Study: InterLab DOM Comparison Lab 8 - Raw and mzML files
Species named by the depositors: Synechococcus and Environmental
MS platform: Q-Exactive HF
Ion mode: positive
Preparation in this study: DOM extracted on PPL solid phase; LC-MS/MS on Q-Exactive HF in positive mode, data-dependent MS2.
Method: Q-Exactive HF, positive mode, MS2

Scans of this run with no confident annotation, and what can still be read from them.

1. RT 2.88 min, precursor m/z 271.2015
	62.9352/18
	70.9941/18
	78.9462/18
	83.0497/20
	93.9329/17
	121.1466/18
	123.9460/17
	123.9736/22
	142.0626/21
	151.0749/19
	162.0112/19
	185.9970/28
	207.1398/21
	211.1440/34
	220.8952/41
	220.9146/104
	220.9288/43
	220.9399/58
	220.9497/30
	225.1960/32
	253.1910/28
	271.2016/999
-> Losses from the precursor: H2O to 253.1910, CH2O2 to 225.1960. Small ions: 83.0497 C5H7O+.

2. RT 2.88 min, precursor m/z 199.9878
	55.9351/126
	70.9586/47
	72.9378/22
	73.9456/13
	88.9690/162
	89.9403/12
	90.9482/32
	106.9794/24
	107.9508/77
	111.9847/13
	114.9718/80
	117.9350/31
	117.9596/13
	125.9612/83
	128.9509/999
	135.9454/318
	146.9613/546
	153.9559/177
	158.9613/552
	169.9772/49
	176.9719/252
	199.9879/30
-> Likely inorganic or metal-containing ion.

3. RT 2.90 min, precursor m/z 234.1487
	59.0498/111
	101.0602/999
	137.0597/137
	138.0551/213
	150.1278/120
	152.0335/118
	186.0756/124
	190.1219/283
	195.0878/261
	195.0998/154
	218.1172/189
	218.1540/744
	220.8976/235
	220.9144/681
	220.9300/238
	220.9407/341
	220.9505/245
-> Ion formula C14H20NO2+; adduct and structure open.

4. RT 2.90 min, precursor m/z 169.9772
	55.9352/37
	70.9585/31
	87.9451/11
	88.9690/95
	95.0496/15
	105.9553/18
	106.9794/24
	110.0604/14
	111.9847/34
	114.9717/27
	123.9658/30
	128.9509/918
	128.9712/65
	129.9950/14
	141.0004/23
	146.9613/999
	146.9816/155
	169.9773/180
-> Likely inorganic or metal-containing ion.

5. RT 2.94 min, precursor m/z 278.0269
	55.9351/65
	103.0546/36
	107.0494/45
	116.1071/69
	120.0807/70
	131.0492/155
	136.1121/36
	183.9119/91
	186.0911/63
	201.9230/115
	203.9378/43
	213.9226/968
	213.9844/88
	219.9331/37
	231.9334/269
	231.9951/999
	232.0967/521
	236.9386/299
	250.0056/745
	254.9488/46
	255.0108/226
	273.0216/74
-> Likely metal adduct ion.

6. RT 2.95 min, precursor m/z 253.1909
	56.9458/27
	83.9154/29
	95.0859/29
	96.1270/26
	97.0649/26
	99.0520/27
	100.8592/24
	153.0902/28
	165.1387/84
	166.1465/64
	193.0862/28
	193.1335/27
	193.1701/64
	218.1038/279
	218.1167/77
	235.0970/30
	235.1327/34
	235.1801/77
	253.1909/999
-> Ion formula probably C14H25N2O2+. Another ion of the same compound would help confirm this.

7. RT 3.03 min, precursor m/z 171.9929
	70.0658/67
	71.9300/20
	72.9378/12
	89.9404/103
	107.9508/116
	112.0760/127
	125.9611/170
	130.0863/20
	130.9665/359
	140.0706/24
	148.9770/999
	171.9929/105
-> Likely inorganic or metal-containing ion.

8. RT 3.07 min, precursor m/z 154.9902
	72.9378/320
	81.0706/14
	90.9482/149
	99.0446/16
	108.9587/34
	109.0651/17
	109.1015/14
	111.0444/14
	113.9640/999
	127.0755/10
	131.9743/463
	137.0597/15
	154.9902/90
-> Likely inorganic or metal-containing ion.

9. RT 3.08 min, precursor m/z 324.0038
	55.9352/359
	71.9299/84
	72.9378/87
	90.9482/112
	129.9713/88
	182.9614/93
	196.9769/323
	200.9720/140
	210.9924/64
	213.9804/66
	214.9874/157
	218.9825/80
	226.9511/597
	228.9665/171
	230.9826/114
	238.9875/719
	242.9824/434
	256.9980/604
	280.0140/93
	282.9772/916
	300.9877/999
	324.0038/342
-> Likely inorganic or metal-containing ion.

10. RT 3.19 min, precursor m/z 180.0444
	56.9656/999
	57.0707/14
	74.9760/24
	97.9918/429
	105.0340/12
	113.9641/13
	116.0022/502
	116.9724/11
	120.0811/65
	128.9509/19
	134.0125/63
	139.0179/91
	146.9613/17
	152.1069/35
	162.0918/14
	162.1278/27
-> Probably not a sample metabolite as such: calcium adduct ion, CaC6H10N3O+.

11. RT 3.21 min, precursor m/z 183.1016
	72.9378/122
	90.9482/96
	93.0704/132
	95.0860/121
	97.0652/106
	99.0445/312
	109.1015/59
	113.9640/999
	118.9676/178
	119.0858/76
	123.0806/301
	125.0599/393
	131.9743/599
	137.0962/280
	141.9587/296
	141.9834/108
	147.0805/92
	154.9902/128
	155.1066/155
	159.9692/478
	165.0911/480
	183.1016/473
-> C10H15O3+; most likely C10H14O3 as [M+H]+. No structure assigned. Some main peaks are unassigned, so the spectrum may be mixed.

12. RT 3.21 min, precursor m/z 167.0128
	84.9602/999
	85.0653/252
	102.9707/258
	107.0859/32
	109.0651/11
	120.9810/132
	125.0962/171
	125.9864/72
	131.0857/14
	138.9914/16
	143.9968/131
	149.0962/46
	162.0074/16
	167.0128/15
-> Probably not a sample metabolite as such: calcium adduct ion, CaC5H7N2O2+.

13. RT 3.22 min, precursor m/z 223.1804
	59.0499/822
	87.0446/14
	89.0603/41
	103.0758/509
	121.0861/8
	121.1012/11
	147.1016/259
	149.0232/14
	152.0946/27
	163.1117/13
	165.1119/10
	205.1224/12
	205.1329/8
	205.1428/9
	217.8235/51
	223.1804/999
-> Unknown.

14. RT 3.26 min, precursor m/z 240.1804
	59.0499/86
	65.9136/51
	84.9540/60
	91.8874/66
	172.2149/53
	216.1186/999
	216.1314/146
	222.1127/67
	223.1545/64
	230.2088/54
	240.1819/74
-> Ion formula probably C10H26NO5+. Another ion of the same compound would help confirm this. Some main peaks are unassigned, so the spectrum may be mixed.

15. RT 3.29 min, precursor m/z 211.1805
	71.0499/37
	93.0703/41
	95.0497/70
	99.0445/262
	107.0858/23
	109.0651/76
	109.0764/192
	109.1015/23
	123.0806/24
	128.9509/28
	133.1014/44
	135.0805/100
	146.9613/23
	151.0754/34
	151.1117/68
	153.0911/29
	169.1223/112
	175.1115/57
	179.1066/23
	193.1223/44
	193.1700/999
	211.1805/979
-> C12H23N2O+; most likely C12H22N2O as [M+H]+. No structure assigned.
Peaks:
211.1805 = C12H23N2O+ (precursor)
193.1700 = C12H21N2+ loss of H2O
151.1117 = C10H15O+ loss of C2H8N2
133.1014 = C10H13+ loss of C2H10N2O
109.0764 = C6H9N2+
109.0651 = C7H9O+
95.0497 = C6H7O+
93.0703 = C7H9+

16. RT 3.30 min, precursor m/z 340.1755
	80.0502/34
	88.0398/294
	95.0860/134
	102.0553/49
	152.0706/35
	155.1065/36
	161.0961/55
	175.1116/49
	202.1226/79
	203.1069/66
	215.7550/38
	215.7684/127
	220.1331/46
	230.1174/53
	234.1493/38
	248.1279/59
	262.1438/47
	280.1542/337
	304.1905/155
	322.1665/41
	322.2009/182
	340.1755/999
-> C17H26NO6+; most likely C17H25NO6 as [M+H]+. No structure assigned. Class: Carboxylic acids and derivatives.
Peaks:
340.1755 = C17H26NO6+ (precursor)
322.1665 = C17H24NO5+ loss of H2O
280.1542 = C15H22NO4+ loss of C2H4O2
262.1438 = C15H20NO3+ loss of C2H6O3
248.1279 = C14H18NO3+ loss of C3H8O3
234.1493 = C14H20NO2+
230.1174 = C14H16NO2+
220.1331 = C13H18NO2+
203.1069 = C13H15O2+
202.1226 = C13H16NO+
175.1116 = C12H15O+
161.0961 = C11H13O+
155.1065 = C9H15O2+
152.0706 = C8H10NO2+
102.0553 = C4H8NO2+
95.0860 = C7H11+
88.0398 = C3H6NO2+
80.0502 = C5H6N+

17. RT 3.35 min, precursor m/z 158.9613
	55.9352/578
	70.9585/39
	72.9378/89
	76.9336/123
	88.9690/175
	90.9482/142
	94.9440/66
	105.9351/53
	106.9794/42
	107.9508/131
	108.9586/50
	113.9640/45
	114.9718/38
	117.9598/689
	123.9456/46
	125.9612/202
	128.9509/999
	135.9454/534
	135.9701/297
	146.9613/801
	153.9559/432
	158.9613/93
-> Likely inorganic or metal-containing ion.

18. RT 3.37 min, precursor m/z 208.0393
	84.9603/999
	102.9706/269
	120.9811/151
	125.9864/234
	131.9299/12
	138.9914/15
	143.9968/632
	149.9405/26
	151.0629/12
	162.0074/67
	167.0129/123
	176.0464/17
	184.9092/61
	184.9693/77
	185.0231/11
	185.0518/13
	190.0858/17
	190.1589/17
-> Probably not a sample metabolite as such: calcium adduct ion, CaC7H10N3O2+.

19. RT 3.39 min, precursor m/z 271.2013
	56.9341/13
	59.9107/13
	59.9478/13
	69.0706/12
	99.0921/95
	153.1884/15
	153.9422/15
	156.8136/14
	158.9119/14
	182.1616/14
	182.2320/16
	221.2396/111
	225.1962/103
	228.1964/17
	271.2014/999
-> Losses from the precursor: HNCO to 228.1964, CH2O2 to 225.1962. Small ions: 99.0921 C5H11N2+.

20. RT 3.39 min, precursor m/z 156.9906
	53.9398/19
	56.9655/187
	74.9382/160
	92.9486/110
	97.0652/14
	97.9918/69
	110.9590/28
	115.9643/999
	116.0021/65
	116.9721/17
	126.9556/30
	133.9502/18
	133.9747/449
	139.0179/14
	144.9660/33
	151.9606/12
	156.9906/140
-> Likely inorganic or metal-containing ion.

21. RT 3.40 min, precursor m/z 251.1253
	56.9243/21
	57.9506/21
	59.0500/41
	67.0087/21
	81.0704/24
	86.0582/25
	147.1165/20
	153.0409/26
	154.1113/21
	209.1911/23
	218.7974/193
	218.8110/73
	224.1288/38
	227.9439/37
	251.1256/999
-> Ion formula probably C12H20NaO4+. Another ion of the same compound would help confirm this.

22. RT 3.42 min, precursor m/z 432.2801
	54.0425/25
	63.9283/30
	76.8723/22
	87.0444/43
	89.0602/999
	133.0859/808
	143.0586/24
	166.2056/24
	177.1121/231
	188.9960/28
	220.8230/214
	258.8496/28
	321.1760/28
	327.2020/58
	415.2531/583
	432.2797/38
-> Likely Nonaethylene glycol, OCCOCCOCCOCCOCCOCCOCCOCCOCCO (C18H38O10, [M+NH4]+). Class: Organooxygen compounds.
Chance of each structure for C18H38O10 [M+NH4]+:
Nonaethylene glycol, OCCOCCOCCOCCOCCOCCOCCOCCOCCO 86%
not listed 14%
Peaks:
432.2797 = C18H42NO10+ (precursor)
327.2020 = C14H31O8+
177.1121 = C8H17O4+
133.0859 = C6H13O3+
89.0602 = C4H9O2+
87.0444 = C4H7O2+
